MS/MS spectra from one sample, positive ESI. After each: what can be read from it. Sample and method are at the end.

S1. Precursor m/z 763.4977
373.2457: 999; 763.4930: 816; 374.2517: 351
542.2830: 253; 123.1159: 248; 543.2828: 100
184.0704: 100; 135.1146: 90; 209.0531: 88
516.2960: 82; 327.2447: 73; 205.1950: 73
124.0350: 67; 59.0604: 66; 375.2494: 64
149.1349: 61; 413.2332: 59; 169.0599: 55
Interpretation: By mass alone: 59.0604 C2H7N2+. Observed at 4.5 min.

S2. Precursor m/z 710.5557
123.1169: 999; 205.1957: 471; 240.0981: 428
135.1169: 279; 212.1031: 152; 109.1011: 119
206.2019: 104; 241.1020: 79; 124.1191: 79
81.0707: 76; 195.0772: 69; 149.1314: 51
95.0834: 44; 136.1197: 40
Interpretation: Tentative composition C41H76NO8+. Estimated probability 0.51. Observed at 4.5 min.

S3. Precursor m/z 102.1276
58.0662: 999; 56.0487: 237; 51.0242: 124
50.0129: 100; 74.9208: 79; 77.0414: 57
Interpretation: Likely Triethylamine, CCN(CC)CC (C6H15N, [M+H]+). Estimated probability 0.74. Observed at 4.6 min.
Ranked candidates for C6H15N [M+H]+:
Triethylamine, CCN(CC)CC: 74%
other: 26%

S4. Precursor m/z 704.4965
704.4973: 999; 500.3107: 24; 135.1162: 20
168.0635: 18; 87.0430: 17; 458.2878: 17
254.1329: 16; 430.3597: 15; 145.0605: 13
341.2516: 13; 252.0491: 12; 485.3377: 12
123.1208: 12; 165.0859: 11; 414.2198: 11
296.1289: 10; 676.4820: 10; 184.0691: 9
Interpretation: Tentative composition C41H67N3NaO5+. This ion alone may not settle the call. Estimated probability 0.79. Observed at 4.7 min.

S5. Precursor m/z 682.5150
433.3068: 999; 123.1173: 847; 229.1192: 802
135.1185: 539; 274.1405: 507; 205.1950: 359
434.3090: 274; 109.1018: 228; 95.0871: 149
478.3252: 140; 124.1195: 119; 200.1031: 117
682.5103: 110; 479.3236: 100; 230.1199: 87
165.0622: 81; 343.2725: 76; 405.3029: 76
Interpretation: Likely formula C41H67N3O5 ([M+H]+, ion C41H68N3O5+). Estimated probability 0.74. Observed at 4.7 min.

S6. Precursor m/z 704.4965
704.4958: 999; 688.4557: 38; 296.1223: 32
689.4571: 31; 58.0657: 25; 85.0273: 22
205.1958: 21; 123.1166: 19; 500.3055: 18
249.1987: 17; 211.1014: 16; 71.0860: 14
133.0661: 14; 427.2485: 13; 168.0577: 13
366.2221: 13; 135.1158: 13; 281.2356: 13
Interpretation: Tentative composition C41H67N3NaO5+. This ion alone may not settle the call. Estimated probability 0.79. Observed at 4.7 min.

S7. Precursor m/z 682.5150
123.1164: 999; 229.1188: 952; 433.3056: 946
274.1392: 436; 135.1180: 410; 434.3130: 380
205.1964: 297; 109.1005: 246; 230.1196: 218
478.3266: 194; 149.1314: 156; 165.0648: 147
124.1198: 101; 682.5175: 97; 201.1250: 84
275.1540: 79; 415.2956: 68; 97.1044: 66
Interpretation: Likely formula C41H67N3O5 ([M+H]+, ion C41H68N3O5+). Estimated probability 0.74. Observed at 4.7 min.

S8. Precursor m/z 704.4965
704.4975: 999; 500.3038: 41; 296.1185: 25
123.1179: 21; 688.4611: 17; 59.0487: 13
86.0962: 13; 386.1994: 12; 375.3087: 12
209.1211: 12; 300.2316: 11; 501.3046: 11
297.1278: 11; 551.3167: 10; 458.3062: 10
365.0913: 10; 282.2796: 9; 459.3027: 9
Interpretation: Tentative composition C41H67N3NaO5+. This ion alone may not settle the call. Estimated probability 0.79. Observed at 4.7 min.

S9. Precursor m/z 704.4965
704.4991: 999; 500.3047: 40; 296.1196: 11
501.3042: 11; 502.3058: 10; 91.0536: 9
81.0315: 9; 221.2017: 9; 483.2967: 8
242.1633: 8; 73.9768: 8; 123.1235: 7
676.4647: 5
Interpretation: Neutral losses: C2H4 to 676.4647. Tentative composition C41H67N3NaO5+. This ion alone may not settle the call. Estimated probability 0.79. Observed at 4.7 min.

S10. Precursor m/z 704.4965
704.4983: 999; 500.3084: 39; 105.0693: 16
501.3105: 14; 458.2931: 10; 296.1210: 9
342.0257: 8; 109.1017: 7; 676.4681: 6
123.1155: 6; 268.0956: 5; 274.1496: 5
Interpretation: Neutral losses: C2H4 to 676.4681. Tentative composition C41H67N3NaO5+. This ion alone may not settle the call. Estimated probability 0.79. Observed at 4.7 min.

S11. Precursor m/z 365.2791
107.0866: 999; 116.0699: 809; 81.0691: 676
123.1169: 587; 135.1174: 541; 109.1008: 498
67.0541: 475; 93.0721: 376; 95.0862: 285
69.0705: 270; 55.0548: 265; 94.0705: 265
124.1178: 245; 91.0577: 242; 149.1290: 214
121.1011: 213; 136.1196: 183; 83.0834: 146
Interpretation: By mass alone: 123.1169 C9H15+, 116.0699 C5H10NO2+, 107.0866 C8H11+. Candidate ion formulas, none certain: C21H37N2O3+, score 0.55. Top candidate: [M+H]+ of C21H36N2O3. Observed at 4.7 min.

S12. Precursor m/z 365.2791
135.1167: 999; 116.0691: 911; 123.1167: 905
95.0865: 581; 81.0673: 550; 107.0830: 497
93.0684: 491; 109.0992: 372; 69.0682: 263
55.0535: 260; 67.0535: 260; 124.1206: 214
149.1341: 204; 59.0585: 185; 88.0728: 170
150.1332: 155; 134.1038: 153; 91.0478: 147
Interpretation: By mass alone: 135.1167 C10H15+, 123.1167 C9H15+, 116.0691 C5H10NO2+. Candidate ion formulas, none certain: C21H37N2O3+, score 0.33. Observed at 4.7 min.

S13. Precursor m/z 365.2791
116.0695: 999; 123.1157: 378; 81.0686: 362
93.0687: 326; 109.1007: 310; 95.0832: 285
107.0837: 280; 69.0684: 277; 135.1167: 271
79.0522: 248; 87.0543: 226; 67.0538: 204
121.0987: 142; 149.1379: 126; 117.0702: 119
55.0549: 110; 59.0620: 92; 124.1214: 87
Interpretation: By mass alone: 135.1167 C10H15+, 116.0695 C5H10NO2+, 69.0684 C5H9+. Candidate ion formulas, none certain: C21H37N2O3+, score 0.50. Observed at 4.8 min.

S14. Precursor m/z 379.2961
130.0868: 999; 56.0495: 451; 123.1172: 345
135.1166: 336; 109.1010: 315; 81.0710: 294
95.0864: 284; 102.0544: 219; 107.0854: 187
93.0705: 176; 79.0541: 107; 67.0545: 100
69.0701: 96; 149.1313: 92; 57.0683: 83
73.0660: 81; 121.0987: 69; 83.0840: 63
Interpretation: Tentative composition C22H39N2O3+. Estimated probability 0.56. Observed at 4.8 min.

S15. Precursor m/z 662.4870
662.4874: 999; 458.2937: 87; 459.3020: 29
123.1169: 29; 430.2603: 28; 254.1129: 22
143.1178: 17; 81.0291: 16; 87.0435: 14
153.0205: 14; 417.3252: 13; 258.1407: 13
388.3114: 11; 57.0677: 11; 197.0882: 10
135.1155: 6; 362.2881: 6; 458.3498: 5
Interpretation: By mass alone: 123.1169 C9H15+, 87.0435 C4H7O2+. Observed at 4.9 min.

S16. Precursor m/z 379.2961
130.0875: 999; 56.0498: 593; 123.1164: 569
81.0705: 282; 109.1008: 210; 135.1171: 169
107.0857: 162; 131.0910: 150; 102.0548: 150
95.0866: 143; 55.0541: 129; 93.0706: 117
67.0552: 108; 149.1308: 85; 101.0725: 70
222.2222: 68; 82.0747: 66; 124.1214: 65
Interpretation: Tentative composition C22H39N2O3+. Estimated probability 0.56. Observed at 4.9 min.

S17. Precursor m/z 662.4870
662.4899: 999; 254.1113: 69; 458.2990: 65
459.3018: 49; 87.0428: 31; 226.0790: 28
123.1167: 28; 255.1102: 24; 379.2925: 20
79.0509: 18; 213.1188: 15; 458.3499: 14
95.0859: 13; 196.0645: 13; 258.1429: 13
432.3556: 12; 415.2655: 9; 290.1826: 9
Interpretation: By mass alone: 123.1167 C9H15+, 95.0859 C7H11+, 87.0428 C4H7O2+. Observed at 4.9 min.

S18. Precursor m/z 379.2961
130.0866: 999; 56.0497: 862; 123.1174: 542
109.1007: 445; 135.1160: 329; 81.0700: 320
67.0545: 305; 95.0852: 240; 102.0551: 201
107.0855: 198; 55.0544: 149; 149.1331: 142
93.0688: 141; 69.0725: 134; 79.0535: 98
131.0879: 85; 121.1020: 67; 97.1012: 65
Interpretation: Tentative composition C22H39N2O3+. Estimated probability 0.56. Observed at 4.9 min.

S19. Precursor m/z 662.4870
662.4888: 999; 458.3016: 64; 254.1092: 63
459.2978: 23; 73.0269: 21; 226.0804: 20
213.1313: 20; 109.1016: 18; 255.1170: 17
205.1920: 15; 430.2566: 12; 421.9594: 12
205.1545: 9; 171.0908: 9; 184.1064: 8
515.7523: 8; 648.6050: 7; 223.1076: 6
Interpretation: By mass alone: 109.1016 C8H13+, 73.0269 C3H5O2+. Observed at 4.9 min.

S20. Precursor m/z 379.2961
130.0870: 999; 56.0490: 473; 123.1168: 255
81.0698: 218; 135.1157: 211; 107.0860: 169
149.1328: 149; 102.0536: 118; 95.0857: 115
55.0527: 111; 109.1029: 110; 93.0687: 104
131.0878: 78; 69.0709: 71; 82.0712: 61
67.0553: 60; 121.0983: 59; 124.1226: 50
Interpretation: Tentative composition C22H39N2O3+. Estimated probability 0.56. Observed at 4.9 min.

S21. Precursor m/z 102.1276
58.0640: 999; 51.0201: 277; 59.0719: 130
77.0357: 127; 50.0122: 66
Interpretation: Likely Triethylamine, CCN(CC)CC (C6H15N, [M+H]+). Class: Organonitrogen compounds. Estimated probability 0.76. Observed at 5.0 min.
Ranked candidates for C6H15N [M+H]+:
Triethylamine, CCN(CC)CC: 76%
other: 24%

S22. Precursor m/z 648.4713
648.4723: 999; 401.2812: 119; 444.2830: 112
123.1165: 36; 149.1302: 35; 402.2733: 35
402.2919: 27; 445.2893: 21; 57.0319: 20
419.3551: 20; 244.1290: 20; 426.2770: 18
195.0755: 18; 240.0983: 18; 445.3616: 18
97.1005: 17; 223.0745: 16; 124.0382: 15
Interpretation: By mass alone: 97.1005 C7H13+, 57.0319 C3H5O+. Observed at 5.0 min.

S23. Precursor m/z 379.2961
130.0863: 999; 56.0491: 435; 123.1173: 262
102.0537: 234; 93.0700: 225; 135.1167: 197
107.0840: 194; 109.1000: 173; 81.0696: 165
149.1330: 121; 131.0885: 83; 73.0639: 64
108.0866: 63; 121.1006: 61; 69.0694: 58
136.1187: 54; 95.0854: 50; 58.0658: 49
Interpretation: Tentative composition C22H39N2O3+. Estimated probability 0.56. Observed at 5.0 min.

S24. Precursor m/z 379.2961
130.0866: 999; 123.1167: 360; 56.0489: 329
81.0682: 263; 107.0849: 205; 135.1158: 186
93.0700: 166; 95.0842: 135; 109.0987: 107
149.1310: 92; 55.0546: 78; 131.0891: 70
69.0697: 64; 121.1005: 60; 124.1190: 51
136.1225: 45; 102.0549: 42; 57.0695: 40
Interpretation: Tentative composition C22H39N2O3+. Estimated probability 0.56. Observed at 5.0 min.

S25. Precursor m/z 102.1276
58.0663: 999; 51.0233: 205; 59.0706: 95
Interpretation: Likely Triethylamine, CCN(CC)CC (C6H15N, [M+H]+). Class: Organonitrogen compounds. Estimated probability 0.76. Observed at 5.2 min.
Ranked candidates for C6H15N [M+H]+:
Triethylamine, CCN(CC)CC: 76%
other: 24%

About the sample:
Source given for the study: Marine sponges, algae and tunicates
Study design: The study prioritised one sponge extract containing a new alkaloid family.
Sample metadata: material: marine sponge n-BuOH extract; method: UPLC-QTOF MS/MS, Agilent 6545; extract: n-BuOH partition of EtOH extract
Study: Marine Specimens Lab
